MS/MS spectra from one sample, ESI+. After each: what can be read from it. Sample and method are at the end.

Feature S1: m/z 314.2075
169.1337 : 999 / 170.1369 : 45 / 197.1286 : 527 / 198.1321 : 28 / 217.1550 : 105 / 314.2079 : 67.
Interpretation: [M+H]+ of C15H27N3O4; probably Pro-Val-Val, CC(C)C(NC(=O)C(NC(=O)C1CCCN1)C(C)C)C(=O)O or a near isomer. Likely class: Polypeptides. Eluted at 96 s.
Structure candidates for C15H27N3O4 [M+H]+, most likely first: 0.79 Pro-Val-Val, CC(C)C(NC(=O)C(NC(=O)C1CCCN1)C(C)C)C(=O)O; 0.21 other
Peaks: 169.1337: C9H17N2O+ (loss of C6H11NO3); 197.1286: C10H17N2O2+ (loss of C5H11NO2); 217.1550: C10H21N2O3+ (loss of C5H7NO); 314.2079: C15H28N3O4+ precursor

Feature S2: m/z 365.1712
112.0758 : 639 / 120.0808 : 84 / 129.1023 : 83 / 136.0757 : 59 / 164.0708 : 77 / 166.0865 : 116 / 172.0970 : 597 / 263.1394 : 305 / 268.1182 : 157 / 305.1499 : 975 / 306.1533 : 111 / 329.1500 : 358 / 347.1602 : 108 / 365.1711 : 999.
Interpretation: Tentative composition C18H25N2O6+. This scan alone may not settle the call. Eluted at 122 s.
Peaks: 112.0758: C6H10NO+; 120.0808: C8H10N+; 136.0757: C8H10NO+; 164.0708: C9H10NO2+; 166.0865: C9H12NO2+ (loss of C9H13NO4); 172.0970: C8H14NO3+ (loss of C10H11NO3); 263.1394: C14H19N2O3+ (loss of C4H6O3); 268.1182: C13H18NO5+ (loss of C5H7NO); 305.1499: C16H21N2O4+ (loss of C2H4O2); 329.1500: C18H21N2O4+ (loss of 2 H2O); 347.1602: C18H23N2O5+ (loss of H2O); 365.1711: C18H25N2O6+ precursor

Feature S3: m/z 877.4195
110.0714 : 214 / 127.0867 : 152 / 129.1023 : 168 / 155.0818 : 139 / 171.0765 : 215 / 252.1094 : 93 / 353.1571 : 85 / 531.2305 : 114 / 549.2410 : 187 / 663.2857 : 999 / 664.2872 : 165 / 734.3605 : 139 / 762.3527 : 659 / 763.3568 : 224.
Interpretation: Tentative composition C37H57N12O13+. Eluted at 126 s.
Peaks: 110.0714: C5H8N3+; 127.0867: C6H11N2O+; 155.0818: C7H11N2O2+; 171.0765: C7H11N2O3+; 252.1094: C10H14N5O3+; 762.3527: C32H48N11O11+ (loss of C5H9NO2)

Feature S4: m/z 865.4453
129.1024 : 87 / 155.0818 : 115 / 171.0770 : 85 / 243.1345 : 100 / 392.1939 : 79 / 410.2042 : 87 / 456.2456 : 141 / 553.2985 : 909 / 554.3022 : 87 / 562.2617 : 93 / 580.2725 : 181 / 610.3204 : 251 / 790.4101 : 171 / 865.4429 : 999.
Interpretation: Tentative composition C38H61N10O13+. Eluted at 131 s.
Peaks: 155.0818: C7H11N2O2+; 171.0770: C7H11N2O3+; 790.4101: C36H56N9O11+ (loss of C2H5NO2); 865.4429: C38H61N10O13+ precursor

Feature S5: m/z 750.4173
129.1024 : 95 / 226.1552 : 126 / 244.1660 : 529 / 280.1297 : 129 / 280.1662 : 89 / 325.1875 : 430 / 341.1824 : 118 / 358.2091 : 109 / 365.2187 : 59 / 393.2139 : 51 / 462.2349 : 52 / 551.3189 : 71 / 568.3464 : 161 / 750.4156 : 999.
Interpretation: Tentative composition C34H56N9O10+. Eluted at 121 s.
Peaks: 226.1552: C11H20N3O2+; 244.1660: C11H22N3O3+; 280.1662: C14H22N3O3+; 551.3189: C26H43N6O7+ (loss of C8H13N3O3); 750.4156: C34H56N9O10+ precursor

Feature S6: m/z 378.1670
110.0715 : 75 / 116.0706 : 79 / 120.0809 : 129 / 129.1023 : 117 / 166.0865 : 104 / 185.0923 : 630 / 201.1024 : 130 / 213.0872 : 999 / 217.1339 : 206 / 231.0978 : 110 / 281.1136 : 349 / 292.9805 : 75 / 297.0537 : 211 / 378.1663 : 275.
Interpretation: Tentatively Pro-Asp-Phe, O=C(O)CC(NC(=O)C1CCCN1)C(=O)NC(Cc1ccccc1)C(=O)O or a related isomer (C18H23N3O6, [M+H]+). Eluted at 115 s.
Structure candidates for C18H23N3O6 [M+H]+, most likely first: 0.33 Pro-Asp-Phe, O=C(O)CC(NC(=O)C1CCCN1)C(=O)NC(Cc1ccccc1)C(=O)O; 0.67 other
Peaks: 110.0715: C5H8N3+; 116.0706: C5H10NO2+; 120.0809: C8H10N+; 166.0865: C9H12NO2+; 185.0923: C8H13N2O3+ (loss of C10H11NO3); 201.1024: C12H13N2O+ (loss of C6H11NO5); 213.0872: C9H13N2O4+ (loss of C9H11NO2); 217.1339: C13H17N2O+ (loss of C5H7NO5); 231.0978: C9H15N2O5+ (loss of C9H9NO); 281.1136: C13H17N2O5+ (loss of C5H7NO); 378.1663: C18H24N3O6+ precursor

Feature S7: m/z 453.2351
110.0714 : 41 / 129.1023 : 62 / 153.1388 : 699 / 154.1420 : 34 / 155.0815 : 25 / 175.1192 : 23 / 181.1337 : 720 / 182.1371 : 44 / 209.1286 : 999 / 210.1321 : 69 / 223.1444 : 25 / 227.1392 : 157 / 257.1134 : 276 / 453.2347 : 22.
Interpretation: Likely formula C21H32N4O7 ([M+H]+, ion C21H33N4O7+). Eluted at 113 s.
Peaks: 110.0714: C5H8N3+; 153.1388: C9H17N2+; 181.1337: C10H17N2O+; 209.1286: C11H17N2O2+; 227.1392: C11H19N2O3+; 257.1134: C11H17N2O5+ (loss of C10H16N2O2); 453.2347: C21H33N4O7+ precursor

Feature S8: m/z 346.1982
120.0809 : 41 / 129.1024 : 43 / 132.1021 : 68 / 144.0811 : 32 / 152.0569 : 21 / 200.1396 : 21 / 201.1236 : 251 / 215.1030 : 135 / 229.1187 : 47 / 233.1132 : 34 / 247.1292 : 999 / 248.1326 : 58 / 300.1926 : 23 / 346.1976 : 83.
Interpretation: Tentatively Ile-Asp-Val, CCC(C)C(N)C(=O)NC(CC(=O)O)C(=O)NC(C(=O)O)C(C)C or a related isomer (C15H27N3O6, [M+H]+). Likely class: Polypeptides. Eluted at 103 s.
Peaks: 120.0809: C8H10N+; 132.1021: C6H14NO2+; 201.1236: C9H17N2O3+ (loss of C6H11NO3); 215.1030: C9H15N2O4+ (loss of C6H13NO2); 229.1187: C10H17N2O4+ (loss of C5H11NO2); 247.1292: C10H19N2O5+ (loss of C5H9NO); 346.1976: C15H28N3O6+ precursor

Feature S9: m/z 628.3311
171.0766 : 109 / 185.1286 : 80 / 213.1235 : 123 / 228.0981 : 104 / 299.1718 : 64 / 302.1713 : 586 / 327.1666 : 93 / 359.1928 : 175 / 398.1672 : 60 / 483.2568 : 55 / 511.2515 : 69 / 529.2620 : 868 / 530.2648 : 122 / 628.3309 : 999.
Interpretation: Tentative composition C27H46N7O10+. Eluted at 110 s.
Peaks: 171.0766: C7H11N2O3+; 185.1286: C9H17N2O2+; 213.1235: C10H17N2O3+; 228.0981: C9H14N3O4+; 299.1718: C13H23N4O4+; 302.1713: C13H24N3O5+; 327.1666: C14H23N4O5+; 398.1672: C16H24N5O7+; 483.2568: C21H35N6O7+ (loss of C6H11NO3); 511.2515: C22H35N6O8+ (loss of C5H11NO2); 529.2620: C22H37N6O9+ (loss of C5H9NO); 628.3309: C27H46N7O10+ precursor

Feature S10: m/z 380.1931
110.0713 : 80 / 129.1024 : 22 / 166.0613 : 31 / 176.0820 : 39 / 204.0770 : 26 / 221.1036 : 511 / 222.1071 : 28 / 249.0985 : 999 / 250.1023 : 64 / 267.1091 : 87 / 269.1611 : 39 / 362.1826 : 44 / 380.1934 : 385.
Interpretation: Likely formula C17H25N5O5 ([M+H]+, ion C17H26N5O5+). Likely class: Polypeptides. Eluted at 102 s.
Peaks: 110.0713: C5H8N3+; 221.1036: C10H13N4O2+ (loss of C7H13NO3); 249.0985: C11H13N4O3+ (loss of C6H13NO2); 267.1091: C11H15N4O4+ (loss of C6H11NO); 362.1826: C17H24N5O4+ (loss of H2O); 380.1934: C17H26N5O5+ precursor

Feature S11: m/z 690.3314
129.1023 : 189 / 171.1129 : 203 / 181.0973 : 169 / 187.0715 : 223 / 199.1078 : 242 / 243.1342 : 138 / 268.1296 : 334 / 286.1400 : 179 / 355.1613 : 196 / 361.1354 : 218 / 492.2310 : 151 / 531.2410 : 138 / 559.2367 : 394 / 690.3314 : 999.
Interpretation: Tentative composition C28H48N7O13+. Eluted at 97 s.
Peaks: 171.1129: C8H15N2O2+; 181.0973: C9H13N2O2+; 187.0715: C7H11N2O4+; 199.1078: C9H15N2O3+; 243.1342: C11H19N2O4+; 268.1296: C12H18N3O4+; 286.1400: C12H20N3O5+; 492.2310: C19H34N5O10+ (loss of C9H14N2O3); 531.2410: C21H35N6O10+ (loss of C7H13NO3); 559.2367: C22H35N6O11+ (loss of C6H13NO2); 690.3314: C28H48N7O13+ precursor

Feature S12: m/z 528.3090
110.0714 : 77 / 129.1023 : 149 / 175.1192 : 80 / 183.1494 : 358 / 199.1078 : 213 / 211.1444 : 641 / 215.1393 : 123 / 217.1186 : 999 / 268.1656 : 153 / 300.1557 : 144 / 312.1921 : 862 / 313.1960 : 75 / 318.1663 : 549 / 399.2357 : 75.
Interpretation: Low-mass fragments fit 110.0714 C5H8N3+. Tentative formulas, best first: C29H42N3O6+ 0.09. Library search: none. Eluted at 92 s.

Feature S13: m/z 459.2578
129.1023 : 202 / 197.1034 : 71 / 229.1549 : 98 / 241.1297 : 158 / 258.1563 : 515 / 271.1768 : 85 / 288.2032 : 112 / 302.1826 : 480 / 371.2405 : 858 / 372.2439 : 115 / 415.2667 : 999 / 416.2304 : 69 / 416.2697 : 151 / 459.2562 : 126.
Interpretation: Formula: undetermined. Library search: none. Eluted at 115 s.

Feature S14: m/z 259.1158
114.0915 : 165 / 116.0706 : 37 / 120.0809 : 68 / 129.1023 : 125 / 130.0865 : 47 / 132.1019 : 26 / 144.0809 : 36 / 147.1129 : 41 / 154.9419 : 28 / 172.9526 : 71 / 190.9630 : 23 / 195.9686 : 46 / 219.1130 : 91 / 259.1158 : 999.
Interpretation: Low-mass fragments fit 147.1129 C6H15N2O2+, 130.0865 C6H12NO2+, 120.0809 C8H10N+, 116.0706 C5H10NO2+, 114.0915 C6H12NO+. Often a marker: 120.0809 (phenylalanine immonium); isomers are possible. Formula: undetermined. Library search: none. Eluted at 113 s.

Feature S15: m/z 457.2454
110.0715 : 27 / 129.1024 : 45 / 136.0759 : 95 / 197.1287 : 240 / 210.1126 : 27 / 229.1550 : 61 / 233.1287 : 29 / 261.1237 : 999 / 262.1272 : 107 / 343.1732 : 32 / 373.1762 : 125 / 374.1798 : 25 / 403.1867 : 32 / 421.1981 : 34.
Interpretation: Tentatively Mabetailiamide, CC(C)C1NC(=O)C2CCCN2C(=O)C(Cc2ccc(O)cc2)NC(=O)C2CCCN2C1=O or a related isomer (C24H32N4O5, [M+H]+). Likely class: Carboxylic acids and derivatives. Eluted at 96 s.
Structure candidates for C24H32N4O5 [M+H]+, most likely first: 0.57 Mabetailiamide, CC(C)C1NC(=O)C2CCCN2C(=O)C(Cc2ccc(O)cc2)NC(=O)C2CCCN2C1=O; 0.43 other
Peaks: 136.0759: C8H10NO+; 197.1287: C10H17N2O2+; 229.1550: C11H21N2O3+; 261.1237: C14H17N2O3+ (loss of C10H16N2O2); 373.1762: C20H25N2O5+ (loss of C4H8N2)

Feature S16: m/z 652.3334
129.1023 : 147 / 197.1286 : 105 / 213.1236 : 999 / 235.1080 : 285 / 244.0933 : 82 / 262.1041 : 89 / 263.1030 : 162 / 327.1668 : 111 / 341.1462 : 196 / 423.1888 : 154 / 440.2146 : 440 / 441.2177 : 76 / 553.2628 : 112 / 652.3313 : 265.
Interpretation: Likely formula C29H45N7O10 ([M+H]+, ion C29H46N7O10+). Eluted at 99 s.
Peaks: 197.1286: C10H17N2O2+; 213.1236: C10H17N2O3+; 235.1080: C12H15N2O3+; 244.0933: C9H14N3O5+; 263.1030: C13H15N2O4+; 327.1668: C14H23N4O5+; 341.1462: C14H21N4O6+; 423.1888: C19H27N4O7+; 440.2146: C19H30N5O7+; 553.2628: C24H37N6O9+ (loss of C5H9NO); 652.3313: C29H46N7O10+ precursor

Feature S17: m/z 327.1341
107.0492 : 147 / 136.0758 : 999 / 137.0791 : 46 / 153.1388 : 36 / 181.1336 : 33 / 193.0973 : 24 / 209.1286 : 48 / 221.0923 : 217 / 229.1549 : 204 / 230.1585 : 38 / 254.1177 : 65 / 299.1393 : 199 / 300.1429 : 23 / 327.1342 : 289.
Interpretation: [M+H]+ of C18H18N2O4; probably O=C1NC(Cc2ccc(O)cc2)C(=O)NC1Cc1ccc(O)cc1 or a near isomer. Likely class: Carboxylic acids and derivatives. Eluted at 108 s.
Structure candidates for C18H18N2O4 [M+H]+, most likely first: 0.77 O=C1NC(Cc2ccc(O)cc2)C(=O)NC1Cc1ccc(O)cc1; 0.23 other
Peaks: 107.0492: C7H7O+; 136.0758: C8H10NO+ (loss of C10H9NO3); 221.0923: C11H13N2O3+ (loss of C7H6O); 254.1177: C16H16NO2+ (loss of C2H3NO2); 299.1393: C17H19N2O3+ (loss of CO); 327.1342: C18H19N2O4+ precursor

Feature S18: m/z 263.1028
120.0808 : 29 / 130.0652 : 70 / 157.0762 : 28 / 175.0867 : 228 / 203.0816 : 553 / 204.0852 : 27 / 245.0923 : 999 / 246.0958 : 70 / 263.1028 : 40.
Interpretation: Tentatively O=C(O)CC1NC(=O)C(Cc2ccccc2)NC1=O or a related isomer (C13H14N2O4, [M+H]+). Likely class: Carboxylic acids and derivatives. Eluted at 111 s.
Structure candidates for C13H14N2O4 [M+H]+, most likely first: 0.65 O=C(O)CC1NC(=O)C(Cc2ccccc2)NC1=O; 0.35 other
Peaks: 130.0652: C9H8N+ (loss of C4H7NO4); 175.0867: C10H11N2O+ (loss of C3H4O3); 203.0816: C11H11N2O2+ (loss of C2H4O2); 245.0923: C13H13N2O3+ (loss of H2O); 263.1028: C13H15N2O4+ precursor

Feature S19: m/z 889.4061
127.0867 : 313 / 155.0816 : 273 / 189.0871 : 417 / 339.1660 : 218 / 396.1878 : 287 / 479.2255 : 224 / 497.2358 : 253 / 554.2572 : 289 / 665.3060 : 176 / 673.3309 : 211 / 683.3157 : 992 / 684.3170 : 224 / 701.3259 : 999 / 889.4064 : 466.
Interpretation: Low-mass fragments fit 155.0816 C7H11N2O2+, 127.0867 C6H11N2O+. Formula: undetermined. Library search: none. Eluted at 126 s.

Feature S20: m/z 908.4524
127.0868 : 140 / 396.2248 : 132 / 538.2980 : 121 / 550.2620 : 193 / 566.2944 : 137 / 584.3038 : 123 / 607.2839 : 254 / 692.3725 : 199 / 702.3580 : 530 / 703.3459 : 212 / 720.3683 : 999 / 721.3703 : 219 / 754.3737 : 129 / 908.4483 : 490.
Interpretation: Low-mass fragments fit 127.0868 C6H11N2O+. Formula: undetermined. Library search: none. Eluted at 119 s.

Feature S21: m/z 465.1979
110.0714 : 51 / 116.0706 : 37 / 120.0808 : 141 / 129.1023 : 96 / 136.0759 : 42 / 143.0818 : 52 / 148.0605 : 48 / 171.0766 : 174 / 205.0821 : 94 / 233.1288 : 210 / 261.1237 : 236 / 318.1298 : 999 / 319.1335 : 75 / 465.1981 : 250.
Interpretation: Low-mass fragments fit 171.0766 C7H11N2O3+, 143.0818 C6H11N2O2+, 120.0808 C8H10N+, 110.0714 C5H8N3+. Tentative formulas, best first: C21H29N4O8+ 0.45. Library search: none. Eluted at 91 s.

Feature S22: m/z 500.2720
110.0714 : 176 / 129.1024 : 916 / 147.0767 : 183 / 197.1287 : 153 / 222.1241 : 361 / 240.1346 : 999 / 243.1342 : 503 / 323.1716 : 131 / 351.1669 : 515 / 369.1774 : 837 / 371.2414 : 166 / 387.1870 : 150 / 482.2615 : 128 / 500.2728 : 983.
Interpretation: Likely formula C22H37N5O8 ([M+H]+, ion C22H38N5O8+). Eluted at 95 s.
Peaks: 110.0714: C5H8N3+; 147.0767: C5H11N2O3+; 197.1287: C10H17N2O2+; 222.1241: C11H16N3O2+; 240.1346: C11H18N3O3+; 243.1342: C11H19N2O4+; 351.1669: C16H23N4O5+ (loss of C6H15NO3); 369.1774: C16H25N4O6+ (loss of C6H13NO2); 371.2414: C18H33N3O5+•; 387.1870: C16H27N4O7+ (loss of C6H11NO); 482.2615: C22H36N5O7+ (loss of H2O); 500.2728: C22H38N5O8+ precursor

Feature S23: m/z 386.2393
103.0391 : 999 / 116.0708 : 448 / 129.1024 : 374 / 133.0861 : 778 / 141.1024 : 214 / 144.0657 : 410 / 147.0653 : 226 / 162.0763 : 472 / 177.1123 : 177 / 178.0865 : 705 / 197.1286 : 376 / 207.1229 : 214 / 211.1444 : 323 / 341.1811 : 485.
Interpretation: Tentative composition C16H36NO9+. This scan alone may not settle the call. Eluted at 123 s.
Peaks: 103.0391: C4H7O3+; 133.0861: C6H13O3+; 147.0653: C6H11O4+; 162.0763: C6H12NO4+; 177.1123: C8H17O4+; 178.0865: C10H12NO2+; 207.1229: C9H19O5+ (loss of C7H17NO4); 341.1811: C14H29O9+ (loss of C2H7N)

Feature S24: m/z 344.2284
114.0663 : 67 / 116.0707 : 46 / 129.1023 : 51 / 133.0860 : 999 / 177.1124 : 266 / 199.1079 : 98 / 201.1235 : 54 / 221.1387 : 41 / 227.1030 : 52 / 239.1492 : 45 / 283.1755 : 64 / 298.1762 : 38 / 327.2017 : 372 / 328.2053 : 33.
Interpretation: Likely heptaethylene glycol, OCCOCCOCCOCCOCCOCCOCCO (C14H30O8, [M+NH4]+). Likely class: Organooxygen compounds. Eluted at 120 s.
Structure candidates for C14H30O8 [M+NH4]+, most likely first: 0.80 heptaethylene glycol, OCCOCCOCCOCCOCCOCCOCCO; 0.20 other
Peaks: 133.0860: C6H13O3+ from *CCOCCOCCO; 177.1124: C8H17O4+ from *CCOCCOCCOCCO; 239.1492: C10H23O6+ from *OCCOCCOCCOCCOCCO; 283.1755: C12H27O7+ from *OCCOCCOCCOCCOCCOCCO; 327.2017: C14H31O8+ (loss of NH3)

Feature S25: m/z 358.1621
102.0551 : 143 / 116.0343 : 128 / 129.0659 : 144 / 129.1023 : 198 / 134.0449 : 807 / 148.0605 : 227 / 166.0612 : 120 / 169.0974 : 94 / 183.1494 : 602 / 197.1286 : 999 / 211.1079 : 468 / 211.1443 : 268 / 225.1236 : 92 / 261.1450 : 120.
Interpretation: Likely formula C15H23N3O7 ([M+H]+, ion C15H24N3O7+). This scan alone may not settle the call. Eluted at 93 s.
Peaks: 102.0551: C4H8NO2+; 116.0343: C4H6NO3+; 129.0659: C5H9N2O2+; 134.0449: C4H8NO4+; 148.0605: C5H10NO4+; 166.0612: C7H8N3O2+ (loss of C8H16O5); 169.0974: C8H13N2O2+ (loss of C7H11NO5); 183.1494: C10H19N2O+ (loss of C5H5NO6); 197.1286: C10H17N2O2+ (loss of C5H7NO5); 211.1079: C10H15N2O3+ (loss of C5H9NO4); 211.1443: C11H19N2O2+ (loss of C4H5NO5); 225.1236: C11H17N2O3+ (loss of C4H7NO4); 261.1450: C11H21N2O5+ (loss of C4H3NO2)

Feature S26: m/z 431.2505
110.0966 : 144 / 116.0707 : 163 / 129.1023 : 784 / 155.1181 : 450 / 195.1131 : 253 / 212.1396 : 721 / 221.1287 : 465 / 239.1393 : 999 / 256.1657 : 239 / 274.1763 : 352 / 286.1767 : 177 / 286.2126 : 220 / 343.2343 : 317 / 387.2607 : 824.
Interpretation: Likely formula C19H34N4O7 ([M+H]+, ion C19H35N4O7+). This scan alone may not settle the call. Eluted at 109 s.
Peaks: 110.0966: C7H12N+; 116.0707: C5H10NO2+; 155.1181: C8H15N2O+; 195.1131: C10H15N2O2+; 212.1396: C10H18N3O2+; 221.1287: C12H17N2O2+; 239.1393: C12H19N2O3+ (loss of C7H16N2O4); 256.1657: C12H22N3O3+ (loss of C7H13NO4); 274.1763: C12H24N3O4+ (loss of C7H11NO3); 286.1767: C13H24N3O4+ (loss of C6H11NO3); 286.2126: C14H28N3O3+ (loss of C5H7NO4); 343.2343: C16H31N4O4+ (loss of C3H4O3); 387.2607: C18H35N4O5+ (loss of CO2)

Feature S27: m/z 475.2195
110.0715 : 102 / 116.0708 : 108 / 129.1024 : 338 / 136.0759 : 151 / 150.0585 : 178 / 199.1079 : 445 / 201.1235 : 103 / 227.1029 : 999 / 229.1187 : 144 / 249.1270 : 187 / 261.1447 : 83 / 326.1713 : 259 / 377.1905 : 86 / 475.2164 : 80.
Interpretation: Tentative composition C23H31N4O7+. Eluted at 103 s.
Peaks: 110.0715: C5H8N3+; 116.0708: C5H10NO2+; 136.0759: C8H10NO+; 199.1079: C9H15N2O3+; 201.1235: C9H17N2O3+; 227.1029: C10H15N2O4+; 229.1187: C10H17N2O4+; 249.1270: C18H17O+; 261.1447: C11H21N2O5+; 326.1713: C15H24N3O5+ (loss of C8H7NO2); 475.2164: C23H31N4O7+ precursor

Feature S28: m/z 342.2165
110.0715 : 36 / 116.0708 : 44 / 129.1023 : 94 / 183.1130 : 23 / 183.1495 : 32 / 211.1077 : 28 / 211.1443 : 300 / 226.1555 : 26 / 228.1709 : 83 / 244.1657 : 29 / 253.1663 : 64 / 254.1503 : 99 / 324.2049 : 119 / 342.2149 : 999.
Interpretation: Tentative composition C15H28N5O4+. Eluted at 98 s.
Peaks: 110.0715: C5H8N3+; 116.0708: C5H10NO2+; 183.1130: C9H15N2O2+ (loss of C6H13N3O2); 183.1495: C10H19N2O+ (loss of C5H9N3O3); 211.1077: C10H15N2O3+ (loss of C5H13N3O); 211.1443: C11H19N2O2+ (loss of C4H9N3O2); 226.1555: C11H20N3O2+ (loss of C4H8N2O2); 228.1709: C11H22N3O2+ (loss of C4H6N2O2); 244.1657: C11H22N3O3+ (loss of C4H6N2O); 253.1663: C12H21N4O2+ (loss of C3H7NO2); 254.1503: C12H20N3O3+ (loss of C3H8N2O); 342.2149: C15H28N5O4+ precursor

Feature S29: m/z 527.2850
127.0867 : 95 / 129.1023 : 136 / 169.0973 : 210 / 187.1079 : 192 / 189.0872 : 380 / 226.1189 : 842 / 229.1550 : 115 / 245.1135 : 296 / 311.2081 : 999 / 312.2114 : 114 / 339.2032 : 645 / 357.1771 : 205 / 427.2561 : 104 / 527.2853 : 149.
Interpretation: Likely formula C23H38N6O8 ([M+H]+, ion C23H39N6O8+). This scan alone may not settle the call. Eluted at 102 s.
Peaks: 127.0867: C6H11N2O+; 169.0973: C8H13N2O2+; 187.1079: C8H15N2O3+; 189.0872: C7H13N2O4+; 226.1189: C10H16N3O3+; 229.1550: C11H21N2O3+; 245.1135: C10H17N2O5+; 311.2081: C15H27N4O3+; 339.2032: C16H27N4O4+ (loss of C7H12N2O4); 357.1771: C15H25N4O6+ (loss of C8H14N2O2); 427.2561: C20H35N4O6+ (loss of C3H4N2O2); 527.2853: C23H39N6O8+ precursor

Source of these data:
Organism or sample type: Pseudomonas sp. GV058
Mass spectrometer: Q Exactive
Study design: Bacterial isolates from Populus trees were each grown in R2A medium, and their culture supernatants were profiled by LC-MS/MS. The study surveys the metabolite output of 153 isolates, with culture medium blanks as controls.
Run details: extract: methanol-water (1:1); strain: Pseudomonas sp. GV058; method: C18 reverse phase, positive mode, Q Exactive; material: culture supernatant; medium: R2A
Dataset: Populus trees 153 microbial isolates
